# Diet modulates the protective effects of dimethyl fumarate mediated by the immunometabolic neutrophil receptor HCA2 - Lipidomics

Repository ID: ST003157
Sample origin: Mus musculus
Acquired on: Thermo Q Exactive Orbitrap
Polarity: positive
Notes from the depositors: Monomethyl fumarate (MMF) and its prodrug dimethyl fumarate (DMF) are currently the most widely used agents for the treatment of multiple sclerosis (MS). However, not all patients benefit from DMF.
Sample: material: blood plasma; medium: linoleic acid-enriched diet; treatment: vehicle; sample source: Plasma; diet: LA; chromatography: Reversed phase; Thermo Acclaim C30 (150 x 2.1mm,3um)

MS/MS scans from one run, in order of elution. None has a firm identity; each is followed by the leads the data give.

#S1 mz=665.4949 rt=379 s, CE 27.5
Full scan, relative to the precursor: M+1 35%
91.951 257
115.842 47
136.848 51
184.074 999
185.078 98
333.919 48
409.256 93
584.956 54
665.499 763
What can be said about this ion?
Likely the lipid PC 27:0 (C35H70NO8P, [M+H]+). What was isolated is the M+1 isotope of that ion.

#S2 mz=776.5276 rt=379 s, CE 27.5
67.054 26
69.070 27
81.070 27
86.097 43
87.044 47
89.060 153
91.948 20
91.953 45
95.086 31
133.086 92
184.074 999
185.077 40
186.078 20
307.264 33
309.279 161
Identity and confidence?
C44H75NO8P+; most likely C44H74NO8P as [M+H]+. No structure assigned. Likely class: Glycerophospholipids. A better scan would help confirm this. The spectrum may be mixed.
Assigned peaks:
- 86.097 = C5H12N+
- 87.044 = C4H7O2+
- 184.074 = C5H15NO4P+
- 309.279 = C20H37O2+

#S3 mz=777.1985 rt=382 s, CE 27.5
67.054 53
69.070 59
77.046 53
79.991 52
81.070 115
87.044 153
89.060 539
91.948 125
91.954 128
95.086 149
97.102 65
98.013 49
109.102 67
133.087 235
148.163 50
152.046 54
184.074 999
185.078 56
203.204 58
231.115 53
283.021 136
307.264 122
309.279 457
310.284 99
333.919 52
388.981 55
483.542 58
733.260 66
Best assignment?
Small ions: 109.102 C8H13+, 97.102 C7H13+, 95.086 C7H11+, 89.060 C4H9O2+, 87.044 C4H7O2+, 81.070 C6H9+, 69.070 C5H9+, 67.054 C5H7+. Formula: undetermined. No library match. The spectrum may be mixed.
